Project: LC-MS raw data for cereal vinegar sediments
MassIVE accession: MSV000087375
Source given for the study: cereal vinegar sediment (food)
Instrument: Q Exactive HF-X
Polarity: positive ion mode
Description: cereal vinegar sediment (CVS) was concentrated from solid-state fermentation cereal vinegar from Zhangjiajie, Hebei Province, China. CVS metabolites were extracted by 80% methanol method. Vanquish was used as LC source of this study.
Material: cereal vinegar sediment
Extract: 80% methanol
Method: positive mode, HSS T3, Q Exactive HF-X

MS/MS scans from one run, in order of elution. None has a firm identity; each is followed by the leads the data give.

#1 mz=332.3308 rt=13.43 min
    50.0173 | 2
    57.0705 | 4 <C4H9+>
    58.0659 | 5 <C3H8N+>
    65.0617 | 2
    69.0706 | 2 <C5H9+>
    71.0861 | 3 <C5H11+>
    81.0706 | 3 <C6H9+>
    83.0856 | 2 <C6H11+>
    86.0970 | 4 <C5H12N+>
    87.1001 | 2
    91.0549 | 20 <C7H7+>
    122.9785 | 3
    126.0216 | 2
    147.1189 | 2
    208.0980 | 3
    221.2483 | 3
    236.1663 | 2
    240.2690 | 19 <C16H34N+ loss of C7H8>
    270.9460 | 2
    286.1642 | 6
    314.2142 | 12
    332.3324 | 100 <precursor>
Interpretation: [M]+ of C23H42N; probably Benzyl-dimethyl-tetradecylammonium, CCCCCCCCCCCCCC[N+](C)(C)Cc1ccccc1 or a near isomer.
Possible structures for C23H42N [M]+ (probability): Benzyl-dimethyl-tetradecylammonium, CCCCCCCCCCCCCC[N+](C)(C)Cc1ccccc1, p=0.10; none of these, p=0.90

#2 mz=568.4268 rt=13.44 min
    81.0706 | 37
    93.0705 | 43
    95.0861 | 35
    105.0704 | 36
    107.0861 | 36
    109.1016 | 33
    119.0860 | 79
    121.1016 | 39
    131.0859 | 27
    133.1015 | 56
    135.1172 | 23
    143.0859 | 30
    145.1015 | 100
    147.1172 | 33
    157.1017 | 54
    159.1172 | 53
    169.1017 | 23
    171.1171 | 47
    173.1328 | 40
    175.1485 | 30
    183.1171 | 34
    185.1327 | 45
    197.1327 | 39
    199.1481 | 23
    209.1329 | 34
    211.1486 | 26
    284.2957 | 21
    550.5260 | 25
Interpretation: By mass alone: 173.1328 C13H17+, 171.1171 C13H15+, 169.1017 C13H13+, 159.1172 C12H15+, 157.1017 C12H13+, 147.1172 C11H15+, 145.1015 C11H13+, 143.0859 C11H11+, 135.1172 C10H15+, 133.1015 C10H13+, 131.0859 C10H11+, 121.1016 C9H13+, 119.0860 C9H11+, 109.1016 C8H13+, 107.0861 C8H11+, 105.0704 C8H9+, 95.0861 C7H11+, 93.0705 C7H9+, 81.0706 C6H9+. Ranked ion formulas (unconfirmed): C36H59NO2P+ (score 0.13, explains 100%).

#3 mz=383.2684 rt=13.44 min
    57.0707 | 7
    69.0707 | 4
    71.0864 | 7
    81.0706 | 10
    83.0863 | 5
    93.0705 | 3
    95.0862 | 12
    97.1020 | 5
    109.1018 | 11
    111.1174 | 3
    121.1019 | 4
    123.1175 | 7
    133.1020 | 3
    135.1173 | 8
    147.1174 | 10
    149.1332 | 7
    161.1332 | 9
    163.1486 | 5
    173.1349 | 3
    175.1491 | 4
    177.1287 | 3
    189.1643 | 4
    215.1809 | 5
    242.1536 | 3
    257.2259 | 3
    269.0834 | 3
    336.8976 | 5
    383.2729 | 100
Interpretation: Ranked ion formulas (unconfirmed): C24H35N2O2+ (score 0.58, explains 92%). Top candidate: [M+H]+ of C24H34N2O2. If C24H35N2O2+: fragment formulas: 215.1809 C16H23+, 189.1643 C14H21+, 177.1287 C12H17O+, 175.1491 C13H19+, 163.1486 C12H19+, 161.1332 C12H17+, 149.1332 C11H17+, 147.1174 C11H15+, 135.1173 C10H15+, 133.1020 C10H13+, 123.1175 C9H15+, 121.1019 C9H13+, 111.1174 C8H15+, 109.1018 C8H13+, 97.1020 C7H13+, 95.0862 C7H11+, 93.0705 C7H9+, 83.0863 C6H11+, 81.0706 C6H9+, 71.0864 C5H11+, 69.0707 C5H9+, 57.0707 C4H9+.

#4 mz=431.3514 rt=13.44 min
    57.0707 | 31 <C4H9+>
    69.0705 | 6 <C5H9+>
    71.0863 | 22 <C5H11+>
    81.0706 | 10 <C6H9+>
    83.0861 | 9 <C6H11+>
    85.1020 | 17 <C6H13+>
    95.0862 | 12 <C7H11+>
    97.1018 | 10 <C7H13+>
    109.1019 | 6 <C8H13+>
    123.1168 | 4
    151.0758 | 18 <C9H11O2+>
    164.0832 | 5
    165.0555 | 12 <C9H9O3+>
    165.0917 | 22 <C10H13O2+>
    166.0949 | 10
    167.0708 | 100 <C9H11O3+>
    177.0916 | 6 <C11H13O2+>
    179.0706 | 5 <C10H11O3+>
    181.0862 | 4 <C10H13O3+>
    189.0917 | 9 <C12H13O2+>
    193.0858 | 17
    195.1012 | 5
    203.1075 | 8 <C13H15O2+>
    205.1225 | 4
    207.1019 | 18 <C12H15O3+>
    217.1232 | 9 <C14H17O2+>
    221.1182 | 7 <C13H17O3+>
    277.2153 | 6
Interpretation: Likely formula C28H46O3 ([M+H]+, ion C28H47O3+).
Possible structures for C28H46O3 [M+H]+ (probability): CC(=CCC1=C(O)C(C)=C(C)C(=O)C1=O)CCCC(C)CCCC(C)CCCC(C)C, p=0.25; CC1=C(C)C2=C(CCC(C)(CCCC(C)CCCC(C)CCCC(C)C)O2)C(=O)C1=O, p=0.19; 2-hexadecyl-2,7,8-trimethyl-3,4-dihydrochromene-5,6-dione, CCCCCCCCCCCCCCCCC1(C)CCC2=C(O1)C(C)=C(C)C(=O)C2=O, p=0.03; none of these, p=0.53

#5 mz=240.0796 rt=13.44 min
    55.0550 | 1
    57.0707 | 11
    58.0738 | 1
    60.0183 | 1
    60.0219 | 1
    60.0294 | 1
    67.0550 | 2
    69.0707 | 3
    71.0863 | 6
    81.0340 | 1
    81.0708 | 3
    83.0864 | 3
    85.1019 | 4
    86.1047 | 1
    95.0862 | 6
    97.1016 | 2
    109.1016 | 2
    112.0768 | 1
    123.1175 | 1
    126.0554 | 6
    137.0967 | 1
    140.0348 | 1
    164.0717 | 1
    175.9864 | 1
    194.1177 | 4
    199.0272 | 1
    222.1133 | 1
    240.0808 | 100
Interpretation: By mass alone: 137.0967 C9H13O+, 126.0554 C6H8NO2+, 123.1175 C9H15+, 109.1016 C8H13+, 97.1016 C7H13+, 95.0862 C7H11+, 85.1019 C6H13+, 83.0864 C6H11+, 81.0708 C6H9+, 81.0340 C5H5O+, 71.0863 C5H11+, 69.0707 C5H9+, 67.0550 C5H7+, 57.0707 C4H9+, 55.0550 C4H7+. Ranked ion formulas (unconfirmed): C10H14N3O2S+ (score 0.49, explains 79%).

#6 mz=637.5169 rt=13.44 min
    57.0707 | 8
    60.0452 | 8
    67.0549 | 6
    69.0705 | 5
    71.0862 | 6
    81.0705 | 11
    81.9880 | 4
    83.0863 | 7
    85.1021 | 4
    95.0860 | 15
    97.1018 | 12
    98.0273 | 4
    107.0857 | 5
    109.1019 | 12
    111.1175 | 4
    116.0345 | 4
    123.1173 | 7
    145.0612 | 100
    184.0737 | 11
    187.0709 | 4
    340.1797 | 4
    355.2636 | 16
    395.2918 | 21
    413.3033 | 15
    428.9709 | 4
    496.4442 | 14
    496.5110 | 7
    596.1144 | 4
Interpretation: By mass alone: 145.0612 C5H9N2O3+, 123.1173 C9H15+, 109.1019 C8H13+, 97.1018 C7H13+, 95.0860 C7H11+, 83.0863 C6H11+, 81.0705 C6H9+, 71.0862 C5H11+, 67.0549 C5H7+, 60.0452 C2H6NO+, 57.0707 C4H9+.

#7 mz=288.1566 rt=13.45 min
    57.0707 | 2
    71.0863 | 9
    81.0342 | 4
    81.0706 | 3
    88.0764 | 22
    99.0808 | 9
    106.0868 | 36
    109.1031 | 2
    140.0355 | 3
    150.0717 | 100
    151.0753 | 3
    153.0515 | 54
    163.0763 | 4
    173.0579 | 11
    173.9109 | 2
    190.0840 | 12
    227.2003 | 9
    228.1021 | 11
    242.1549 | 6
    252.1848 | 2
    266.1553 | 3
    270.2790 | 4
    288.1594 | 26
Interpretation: By mass alone: 106.0868 C4H12NO2+, 99.0808 C6H11O+, 88.0764 C4H10NO+, 71.0863 C5H11+.

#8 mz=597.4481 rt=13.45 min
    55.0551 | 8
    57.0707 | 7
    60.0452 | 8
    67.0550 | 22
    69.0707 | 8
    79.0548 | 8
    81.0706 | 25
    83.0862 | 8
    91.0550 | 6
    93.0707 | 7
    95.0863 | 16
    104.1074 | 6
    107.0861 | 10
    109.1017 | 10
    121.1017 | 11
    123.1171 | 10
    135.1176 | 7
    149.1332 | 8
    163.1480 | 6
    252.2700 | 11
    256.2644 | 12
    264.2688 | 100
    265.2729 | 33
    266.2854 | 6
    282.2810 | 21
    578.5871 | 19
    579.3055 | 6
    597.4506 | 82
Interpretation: Ion formula probably C36H62NaO5+. This ion alone may not settle the call. Much of the strong signal is not assigned to this ion.

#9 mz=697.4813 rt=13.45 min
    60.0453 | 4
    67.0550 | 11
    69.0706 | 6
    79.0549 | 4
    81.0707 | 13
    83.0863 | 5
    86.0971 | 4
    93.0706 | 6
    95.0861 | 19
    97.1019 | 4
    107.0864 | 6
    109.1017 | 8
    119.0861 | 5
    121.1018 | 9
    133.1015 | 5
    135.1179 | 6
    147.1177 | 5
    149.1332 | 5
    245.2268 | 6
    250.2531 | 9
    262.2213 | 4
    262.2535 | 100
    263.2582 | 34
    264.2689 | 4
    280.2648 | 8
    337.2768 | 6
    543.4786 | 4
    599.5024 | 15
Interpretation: By mass alone: 147.1177 C11H15+, 135.1179 C10H15+, 133.1015 C10H13+, 121.1018 C9H13+, 119.0861 C9H11+, 109.1017 C8H13+, 107.0864 C8H11+, 95.0861 C7H11+, 93.0706 C7H9+, 81.0707 C6H9+, 69.0706 C5H9+, 67.0550 C5H7+.

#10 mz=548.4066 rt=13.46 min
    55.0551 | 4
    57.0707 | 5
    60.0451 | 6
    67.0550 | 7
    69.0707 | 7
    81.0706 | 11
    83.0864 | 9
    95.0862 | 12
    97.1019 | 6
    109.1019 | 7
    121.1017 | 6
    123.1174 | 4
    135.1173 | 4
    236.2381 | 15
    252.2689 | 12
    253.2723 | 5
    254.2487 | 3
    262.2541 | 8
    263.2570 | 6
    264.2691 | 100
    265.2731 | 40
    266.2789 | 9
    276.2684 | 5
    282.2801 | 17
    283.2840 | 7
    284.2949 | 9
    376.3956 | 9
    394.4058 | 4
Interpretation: By mass alone: 121.1017 C9H13+, 109.1019 C8H13+, 97.1019 C7H13+, 95.0862 C7H11+, 83.0864 C6H11+, 81.0706 C6H9+, 69.0707 C5H9+, 67.0550 C5H7+, 60.0451 C2H6NO+, 57.0707 C4H9+.

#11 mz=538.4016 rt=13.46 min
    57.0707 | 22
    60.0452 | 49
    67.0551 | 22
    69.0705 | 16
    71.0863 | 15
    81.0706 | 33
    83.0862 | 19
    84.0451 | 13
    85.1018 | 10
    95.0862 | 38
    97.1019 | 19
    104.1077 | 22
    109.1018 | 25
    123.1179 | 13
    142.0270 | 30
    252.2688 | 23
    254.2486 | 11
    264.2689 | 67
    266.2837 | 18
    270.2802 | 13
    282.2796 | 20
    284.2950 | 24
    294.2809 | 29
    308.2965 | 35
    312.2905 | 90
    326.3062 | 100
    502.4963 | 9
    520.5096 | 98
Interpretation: By mass alone: 123.1179 C9H15+, 109.1018 C8H13+, 104.1077 C5H14NO+, 97.1019 C7H13+, 95.0862 C7H11+, 85.1018 C6H13+, 84.0451 C4H6NO+, 83.0862 C6H11+, 81.0706 C6H9+, 71.0863 C5H11+, 69.0705 C5H9+, 67.0551 C5H7+, 60.0452 C2H6NO+, 57.0707 C4H9+.

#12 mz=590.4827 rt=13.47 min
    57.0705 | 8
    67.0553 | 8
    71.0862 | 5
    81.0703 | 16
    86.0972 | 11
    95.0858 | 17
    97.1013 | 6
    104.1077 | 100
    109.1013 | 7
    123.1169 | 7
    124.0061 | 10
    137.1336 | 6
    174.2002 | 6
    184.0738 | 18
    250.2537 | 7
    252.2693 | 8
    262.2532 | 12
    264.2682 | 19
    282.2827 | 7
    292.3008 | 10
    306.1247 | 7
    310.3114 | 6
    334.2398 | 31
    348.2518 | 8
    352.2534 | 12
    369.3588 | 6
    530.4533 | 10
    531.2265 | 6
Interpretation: By mass alone: 137.1336 C10H17+, 123.1169 C9H15+, 109.1013 C8H13+, 104.1077 C5H14NO+, 97.1013 C7H13+, 95.0858 C7H11+, 86.0972 C5H12N+, 81.0703 C6H9+, 71.0862 C5H11+, 57.0705 C4H9+.

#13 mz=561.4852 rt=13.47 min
    57.0707 | 4 <C4H9+>
    67.0550 | 6 <C5H7+>
    69.0706 | 4 <C5H9+>
    71.0863 | 3 <C5H11+>
    81.0706 | 9 <C6H9+>
    83.0863 | 4 <C6H11+>
    95.0862 | 10 <C7H11+>
    97.1019 | 4 <C7H13+>
    107.0856 | 2 <C8H11+>
    109.1014 | 6 <C8H13+>
    121.1015 | 3 <C9H13+>
    123.1173 | 4 <C9H15+>
    135.1176 | 2 <C10H15+>
    137.1330 | 3 <C10H17+>
    165.1641 | 2 <C12H21+>
    278.2855 | 2
    279.2311 | 6 <C16H32NaO2+>
    293.2478 | 3 <C19H33O2+>
    305.2463 | 12 <C18H34NaO2+>
    307.2632 | 3 <C18H36NaO2+>
    321.2792 | 3 <C21H37O2+>
    335.2950 | 2 <C22H39O2+>
    377.3425 | 2 <C25H45O2+>
    405.3741 | 3 <C27H49O2+>
    419.3905 | 3 <C28H51O2+>
    449.3641 | 2
    543.4763 | 6 <C34H64NaO3+ loss of H2O>
    561.4871 | 100 <precursor>
Interpretation: Ion formula probably C34H66NaO4+. This ion alone may not settle the call.

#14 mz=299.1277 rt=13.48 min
    55.0551 | 9 <C4H7+>
    57.0344 | 33 <C3H5O+>
    57.0707 | 100 <C4H9+>
    67.0550 | 14 <C5H7+>
    69.0708 | 40 <C5H9+>
    71.0863 | 91 <C5H11+>
    81.0706 | 47 <C6H9+>
    83.0499 | 7 <C5H7O+>
    83.0863 | 40 <C6H11+>
    85.1020 | 47 <C6H13+>
    89.0604 | 7
    95.0863 | 57 <C7H11+>
    97.1019 | 21 <C7H13+>
    103.0760 | 7 <C5H11O2+>
    109.1018 | 36 <C8H13+>
    111.1174 | 13
    121.1015 | 6 <C9H13+>
    123.1174 | 20
    135.1175 | 6 <C10H15+>
    137.1332 | 7
    141.1280 | 10
    147.1172 | 6 <C11H15+>
    161.1331 | 6
    186.0915 | 9
    198.0918 | 28
    231.1038 | 5
    243.2324 | 19
    254.1547 | 93
Interpretation: Ion formula probably C18H19O4+.

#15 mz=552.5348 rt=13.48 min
    57.0708 | 4 <C4H9+>
    60.0453 | 8 <C2H6NO+>
    67.0551 | 4 <C5H7+>
    69.0707 | 4 <C5H9+>
    71.0863 | 3 <C5H11+>
    81.0707 | 8 <C6H9+>
    83.0863 | 4 <C6H11+>
    84.0449 | 3 <C4H6NO+>
    85.1017 | 2 <C6H13+>
    95.0862 | 8 <C7H11+>
    97.1019 | 4 <C7H13+>
    107.0861 | 2 <C8H11+>
    109.1018 | 7 <C8H13+>
    119.0860 | 3 <C9H11+>
    121.1018 | 3 <C9H13+>
    123.1171 | 3 <C9H15+>
    133.1014 | 2 <C10H13+>
    135.1169 | 3 <C10H15+>
    145.1018 | 2 <C11H13+>
    184.0739 | 2
    266.2849 | 8 <C18H36N+>
    268.2639 | 5 <C17H34NO+>
    284.2955 | 11 <C18H38NO+>
    308.2960 | 11 <C20H38NO+>
    326.3062 | 34 <C20H40NO2+>
    340.3215 | 6 <C21H42NO2+>
    534.5259 | 21 <C35H68NO2+ loss of H2O>
    552.5361 | 100 <precursor>
Interpretation: Tentatively the lipid Cer 35:0;O3 (C35H71NO4, [M+H-H2O]+).

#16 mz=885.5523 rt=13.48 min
    69.0705 | 3
    83.0862 | 2
    184.0738 | 3
    519.2402 | 4
    530.2256 | 2
    545.2184 | 6
    546.2248 | 9
    547.2348 | 100 <C33H31N4O4+>
    574.2209 | 4
    575.2244 | 2
    579.2626 | 16 <C34H35N4O5+>
    606.2481 | 30 <C35H34N4O6+•>
    607.2571 | 70 <C35H35N4O6+>
    857.5585 | 5 <C54H73N4O5+ loss of CO>
Interpretation: Tentatively Pheophytin-b, C=Cc1c(C)c2cc3nc(c4c5[nH]c(cc6nc(cc1[nH]2)C(C=O)=C6CC)c(C)c5C(=O)C4C(=O)OC)C(CCC(=O)OCC=C(C)CCCC(C)CCCC(C)CCCC(C)C)C3C or a related isomer (C55H72N4O6, [M+H]+).
Possible structures for C55H72N4O6 [M+H]+ (probability): Pheophytin-b, C=Cc1c(C)c2cc3nc(c4c5[nH]c(cc6nc(cc1[nH]2)C(C=O)=C6CC)c(C)c5C(=O)C4C(=O)OC)C(CCC(=O)OCC=C(C)CCCC(C)CCCC(C)CCCC(C)C)C3C, p=0.66; none of these, p=0.34

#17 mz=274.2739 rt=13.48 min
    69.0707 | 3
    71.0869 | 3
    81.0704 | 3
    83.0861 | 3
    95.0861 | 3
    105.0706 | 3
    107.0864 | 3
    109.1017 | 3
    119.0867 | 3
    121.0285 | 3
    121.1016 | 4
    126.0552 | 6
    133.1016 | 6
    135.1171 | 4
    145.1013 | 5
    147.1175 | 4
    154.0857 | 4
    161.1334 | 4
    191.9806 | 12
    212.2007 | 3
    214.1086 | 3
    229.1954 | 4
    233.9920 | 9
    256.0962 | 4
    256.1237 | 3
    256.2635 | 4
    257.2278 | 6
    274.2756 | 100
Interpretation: Ion formula probably C16H36NO2+.

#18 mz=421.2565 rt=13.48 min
    55.0552 | 3
    57.0707 | 25 <C4H9+>
    67.0553 | 4 <C5H7+>
    69.0705 | 4 <C5H9+>
    71.0864 | 24 <C5H11+>
    81.0707 | 14 <C6H9+>
    83.0861 | 10 <C6H11+>
    85.1020 | 17 <C6H13+>
    95.0862 | 23 <C7H11+>
    97.1019 | 10 <C7H13+>
    98.9846 | 17
    109.1017 | 11 <C8H13+>
    111.1172 | 3
    114.8573 | 3
    121.1005 | 4
    123.1171 | 5 <C9H15+>
    149.0602 | 4
    155.0108 | 100
    184.0735 | 11 <C9H12O4+•>
    225.1237 | 3
    261.1469 | 3
    282.8668 | 4
    361.2354 | 10 <C20H34NaO4+ loss of C2H4O2>
    376.2584 | 14
    421.2580 | 43 <precursor>
Interpretation: Ion formula probably C22H38NaO6+. This ion alone may not settle the call.

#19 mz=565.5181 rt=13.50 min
    57.0707 | 40 <C4H9+>
    67.0550 | 17 <C5H7+>
    69.0707 | 31 <C5H9+>
    71.0863 | 36 <C5H11+>
    81.0707 | 39 <C6H9+>
    83.0862 | 43 <C6H11+>
    85.1020 | 25 <C6H13+>
    95.0862 | 48 <C7H11+>
    97.1018 | 40 <C7H13+>
    107.0861 | 15 <C8H11+>
    109.1018 | 36 <C8H13+>
    111.1172 | 21 <C8H15+>
    121.1015 | 33 <C9H13+>
    123.1175 | 20 <C9H15+>
    135.1175 | 36 <C10H15+>
    139.1120 | 16 <C9H15O+>
    149.1326 | 29 <C11H17+>
    153.1275 | 13 <C10H17O+>
    163.1486 | 21 <C12H19+>
    177.1640 | 16 <C13H21+>
    247.2425 | 41 <C18H31+>
    252.2690 | 13
    262.2549 | 14
    264.2688 | 100
    265.2498 | 34
    265.2727 | 62
    282.2803 | 17
    283.2839 | 14
Interpretation: Ion formula probably C36H69O4+. A better scan would help confirm this.
